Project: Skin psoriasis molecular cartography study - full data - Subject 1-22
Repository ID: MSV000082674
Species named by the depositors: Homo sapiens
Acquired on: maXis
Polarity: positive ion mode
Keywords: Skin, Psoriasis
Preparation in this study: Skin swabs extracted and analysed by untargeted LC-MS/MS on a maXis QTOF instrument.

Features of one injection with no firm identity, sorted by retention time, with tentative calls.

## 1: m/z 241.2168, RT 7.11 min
Big peaks, >20%: 109.1015 [C8H13+] 143.1068 [C8H15O2+] 149.1322 205.1950 [C15H25+] 223.2061 [C15H27O+] 241.2188
Mid-size peaks, 5-20%: 85.0993 93.0687 [C7H9+] 97.0650 [C6H9O+] 97.1013 [C7H13+] 107.0844 [C8H11+] 111.0815 111.1181 115.0759 [C6H11O2+] 121.0986 123.1175 [C9H15+] 124.1223 125.0970 [C8H13O+] 125.1310 [C9H17+] 129.0920 135.1151 139.1109 [C9H15O+] 153.1250 163.1499 167.1401 171.1387 [C10H19O2+] 185.1537 [C11H21O2+] 206.1997 224.2079
Small peaks, <5%: 136.1209 140.1154 157.1306 158.1264 164.1502 171.1921 223.2402
Result: C15H29O2+; most likely C15H28O2 as [M+H]+. No structure assigned. (p = 0.87)

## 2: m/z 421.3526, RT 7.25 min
Big peaks, >20%: 89.0596 133.0863 177.1131 239.1492 [C10H23O6+] 255.2318 339.2880 [C21H39O3+] 421.3538 [C23H49O6+ (precursor)]
Mid-size peaks, 5-20%: 95.0856 [C7H11+] 107.0828 123.1140 141.1640 [C10H21+] 151.0939 157.1055 187.1477 [C14H19+] 227.2401 229.1916 231.2117 [C17H27+] 256.2355 271.2680 315.2909 [C19H39O3+] 340.2896 405.3190 [C22H45O6+] 406.3277 407.3363 [C22H47O6+] 419.2541 419.2793
Small peaks, <5%: 85.1006 [C6H13+] 135.1141 155.1059 [C9H15O2+] 164.1525 203.1803 [C15H23+] 221.1391 290.1493 356.2869 378.3282 407.3077
Result: C23H49O6+; most likely C23H48O6 as [M+H]+. No structure assigned. This scan alone may not settle the call. (p = 0.77).
Ranked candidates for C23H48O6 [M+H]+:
- 2-[2-[2-[2-(2-tridecoxyethoxy)ethoxy]ethoxy]ethoxy]ethanol, CCCCCCCCCCCCCOCCOCCOCCOCCOCCO (0.21)
- CCCCCCCCOCCOCCOCCOCCOCCOCCCCC (0.06)
- CCCCCCCOCCOCCOCCOCCOCCOCCCCCC (0.05)
- CCCCCCCC(CCCCC)OCCOCCOCCOCCOCCO (0.03)
- CCC(CCCCCCOCCOCCOCCOCCOCCO)CC(C)C (0.03)
- other (0.62)

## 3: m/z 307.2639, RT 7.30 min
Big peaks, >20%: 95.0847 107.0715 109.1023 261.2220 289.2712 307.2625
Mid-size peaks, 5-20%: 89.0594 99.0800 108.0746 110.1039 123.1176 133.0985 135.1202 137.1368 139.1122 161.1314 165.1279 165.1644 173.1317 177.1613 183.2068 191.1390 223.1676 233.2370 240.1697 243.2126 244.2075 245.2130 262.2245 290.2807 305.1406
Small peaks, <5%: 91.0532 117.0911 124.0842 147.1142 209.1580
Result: Probably FA 18:3 ethyl ester, C20H34O2, as [M+H]+.

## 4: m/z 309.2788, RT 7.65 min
Big peaks, >20%: 95.0849 [C7H11+] 107.0858 [C8H11+] 109.1014 [C8H13+] 165.1278 [C11H17O+] 245.2262 [C18H29+] 246.2335 [C18H30+•] 263.2373 [C18H31O+] 309.2795 [C20H37O2+ (precursor)]
Mid-size peaks, 5-20%: 83.0876 93.0701 [C7H9+] 97.1020 [C7H13+] 108.0870 113.0964 [C7H13O+] 119.0855 [C9H11+] 121.0994 123.1147 125.1321 [C9H17+] 133.1038 135.1153 [C10H15+] 137.1317 [C10H17+] 143.1048 149.1331 [C11H17+] 151.1444 165.1654 175.1505 177.1558 183.1370 [C11H19O2+] 189.1663 193.1498 193.1959 [C14H25+] 213.1986 219.2083 221.2290 240.2074 243.2099 [C18H27+] 247.2400 [C18H31+]
Result: A weak lead: FA 18:2 ethyl ester, C20H36O2, [M+H]+. (p = 0.54)

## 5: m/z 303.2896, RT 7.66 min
Big peaks, >20%: 89.0600 107.0694 [C4H11O3+]
Mid-size peaks, 5-20%: 86.1039 109.0639 113.1357 121.1014 [C9H13+] 128.1475 191.1496 203.1818 219.2106 [C16H27+] 227.2021 229.1150 231.1687 238.2231 249.1487 258.2282 301.2636
Small peaks, <5%: 108.0716 108.0938 257.0542 285.1766 301.1533 301.2027
Result: C18H39O3+; most likely C18H38O3 as [M+H]+. No structure assigned. This scan alone may not settle the call. (p = 0.87).
Ranked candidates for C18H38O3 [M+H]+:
- 2-(2-tetradecoxyethoxy)ethanol, CCCCCCCCCCCCCCOCCOCCO (0.41)
- other (0.59)

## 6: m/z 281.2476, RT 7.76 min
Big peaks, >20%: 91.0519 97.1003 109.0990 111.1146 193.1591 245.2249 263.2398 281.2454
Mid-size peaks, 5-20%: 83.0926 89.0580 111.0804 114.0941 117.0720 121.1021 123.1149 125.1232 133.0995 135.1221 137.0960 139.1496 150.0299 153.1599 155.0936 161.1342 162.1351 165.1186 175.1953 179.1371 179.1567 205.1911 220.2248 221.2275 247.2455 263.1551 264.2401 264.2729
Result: The ion is C18H33O2+. Some main peaks are unassigned, so the spectrum may be mixed.

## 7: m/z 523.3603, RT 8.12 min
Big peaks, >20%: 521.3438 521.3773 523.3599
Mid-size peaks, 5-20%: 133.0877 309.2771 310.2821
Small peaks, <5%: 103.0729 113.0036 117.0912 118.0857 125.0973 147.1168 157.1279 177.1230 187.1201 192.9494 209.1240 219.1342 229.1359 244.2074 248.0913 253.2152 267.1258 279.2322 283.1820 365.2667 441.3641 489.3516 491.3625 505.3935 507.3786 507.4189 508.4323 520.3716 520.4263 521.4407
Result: Best ion formula, uncertain: C28H52NaO7+. This scan alone may not settle the call.

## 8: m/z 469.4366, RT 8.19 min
Big peaks, >20%: 226.2166 [C14H28NO+] 269.2593 [C16H33N2O+] 270.2438 [C16H32NO2+] 287.2684 [C16H35N2O2+] 469.4372 [C28H57N2O3+ (precursor)]
Mid-size peaks, 5-20%: 227.2189 288.2698 311.2924 [C20H39O2+] 327.0798 451.4265 [C28H55N2O2+] 467.3630
Small peaks, <5%: 95.0874 175.1448 191.1803 271.2442 407.3239 452.4237 453.2105 455.2169
Result: [M+H]+ of C28H56N2O3; probably N-[2-[dodecanoyl(2-hydroxyethyl)amino]ethyl]dodecanamide, CCCCCCCCCCCC(=O)NCCN(CCO)C(=O)CCCCCCCCCCC or a near isomer. Likely class: Fatty Acyls. (p = 0.70).
Ranked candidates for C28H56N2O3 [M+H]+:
- N-[2-[dodecanoyl(2-hydroxyethyl)amino]ethyl]dodecanamide, CCCCCCCCCCCC(=O)NCCN(CCO)C(=O)CCCCCCCCCCC (0.70)
- other (0.30)

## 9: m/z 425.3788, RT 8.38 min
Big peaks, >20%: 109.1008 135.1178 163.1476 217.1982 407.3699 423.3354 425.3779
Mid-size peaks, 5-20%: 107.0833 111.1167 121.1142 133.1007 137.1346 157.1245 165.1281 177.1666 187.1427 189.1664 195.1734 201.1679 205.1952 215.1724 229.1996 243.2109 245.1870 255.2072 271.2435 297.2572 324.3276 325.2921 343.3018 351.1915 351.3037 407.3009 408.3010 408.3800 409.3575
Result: Best ion formula, uncertain: C30H49O+. This scan alone may not settle the call.

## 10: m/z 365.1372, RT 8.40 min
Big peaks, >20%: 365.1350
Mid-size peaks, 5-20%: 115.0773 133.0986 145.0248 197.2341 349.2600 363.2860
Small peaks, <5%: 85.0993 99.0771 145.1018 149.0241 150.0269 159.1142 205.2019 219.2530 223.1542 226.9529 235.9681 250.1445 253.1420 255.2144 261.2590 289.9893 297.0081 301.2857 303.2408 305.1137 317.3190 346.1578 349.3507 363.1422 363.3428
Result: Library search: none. Formula: undetermined. Losses from the precursor: C2H4O2 to 305.1137. By mass alone: 145.1018 C11H13+.

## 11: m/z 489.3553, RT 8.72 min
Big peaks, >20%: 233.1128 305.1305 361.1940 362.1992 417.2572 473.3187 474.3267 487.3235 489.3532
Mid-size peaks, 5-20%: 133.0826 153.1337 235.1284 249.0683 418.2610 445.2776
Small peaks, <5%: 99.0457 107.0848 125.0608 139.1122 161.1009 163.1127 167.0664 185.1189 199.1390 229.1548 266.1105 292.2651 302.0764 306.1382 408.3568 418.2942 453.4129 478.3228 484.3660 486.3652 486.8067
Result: Best ion formula, uncertain: C28H50NaO5+.

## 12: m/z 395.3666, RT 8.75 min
Big peaks, >20%: 395.3668 [C29H47+ (precursor)]
Mid-size peaks, 5-20%: 133.1006 [C10H13+] 145.1016 [C11H13+] 159.1179 173.1312 [C13H17+]
Small peaks, <5%: 81.0700 [C6H9+] 91.0526 93.0679 95.0851 [C7H11+] 97.1009 [C7H13+] 107.0862 [C8H11+] 109.0999 [C8H13+] 111.1134 119.0836 123.1117 135.1163 [C10H15+] 146.0997 147.1189 149.1317 [C11H17+] 157.1015 [C12H13+] 160.1200 161.1335 174.1356 175.1459 187.1522 193.1908 199.1482 [C15H19+] 213.1627 [C16H21+] 215.1810 227.1801 [C17H23+] 241.1934 [C18H25+] 275.2707 [C20H35+] 287.2728 [C21H35+] 289.2845 301.2923 393.2947
Result: Best ion formula, uncertain: C29H47+. Likely class: Steroids and steroid derivatives. (p = 0.88).
Ranked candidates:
- Ikshusterol, CCC(CCC(C)C1CCC2C3C(O)C=C4CC(O)CCC4(C)C3CCC12C)C(C)C as [M+H-2H2O]+ (0.19)
- Stigmast-4-ene-3,6-diol, CCC(CCC(C)C1CCC2C3CC(O)C4=CC(O)CCC4(C)C3CCC12C)C(C)C as [M+H-2H2O]+ (0.04)
- CCC(CCC(C)C1CCC2C3C=CC4=CC=CCC4(C)C3CCC12C)C(C)C as [M+H]+ (0.04)
- other (0.73)

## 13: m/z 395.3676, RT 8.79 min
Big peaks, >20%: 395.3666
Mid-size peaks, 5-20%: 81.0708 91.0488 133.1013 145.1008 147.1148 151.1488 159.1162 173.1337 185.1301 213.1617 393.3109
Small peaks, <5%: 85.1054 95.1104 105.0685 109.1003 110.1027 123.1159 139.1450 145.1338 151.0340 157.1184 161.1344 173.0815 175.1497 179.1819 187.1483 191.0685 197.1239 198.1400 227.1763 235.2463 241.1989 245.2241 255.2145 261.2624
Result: Best ion formula, uncertain: C29H47+.

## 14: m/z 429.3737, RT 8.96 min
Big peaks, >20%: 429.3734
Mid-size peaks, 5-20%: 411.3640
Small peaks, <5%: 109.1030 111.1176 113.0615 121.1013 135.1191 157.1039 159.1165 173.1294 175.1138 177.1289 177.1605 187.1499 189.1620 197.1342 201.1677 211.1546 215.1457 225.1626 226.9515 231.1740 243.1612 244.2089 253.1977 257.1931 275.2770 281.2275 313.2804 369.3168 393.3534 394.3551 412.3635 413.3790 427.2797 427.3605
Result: Best ion formula, uncertain: C29H49O2+.

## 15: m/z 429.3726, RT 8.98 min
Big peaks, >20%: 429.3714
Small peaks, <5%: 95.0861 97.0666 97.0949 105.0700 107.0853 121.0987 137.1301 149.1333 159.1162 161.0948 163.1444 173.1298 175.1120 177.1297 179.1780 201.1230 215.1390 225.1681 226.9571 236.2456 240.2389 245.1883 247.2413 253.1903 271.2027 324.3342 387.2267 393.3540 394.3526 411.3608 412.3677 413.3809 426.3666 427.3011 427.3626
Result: The ion is C29H49O2+.

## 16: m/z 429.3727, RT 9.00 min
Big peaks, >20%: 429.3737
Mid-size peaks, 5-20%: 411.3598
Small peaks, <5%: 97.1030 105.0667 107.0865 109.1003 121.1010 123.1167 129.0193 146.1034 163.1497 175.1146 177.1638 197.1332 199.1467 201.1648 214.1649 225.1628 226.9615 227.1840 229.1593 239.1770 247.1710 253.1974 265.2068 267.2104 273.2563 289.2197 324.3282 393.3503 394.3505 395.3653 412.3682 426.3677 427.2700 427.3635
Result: The ion is C29H49O2+.
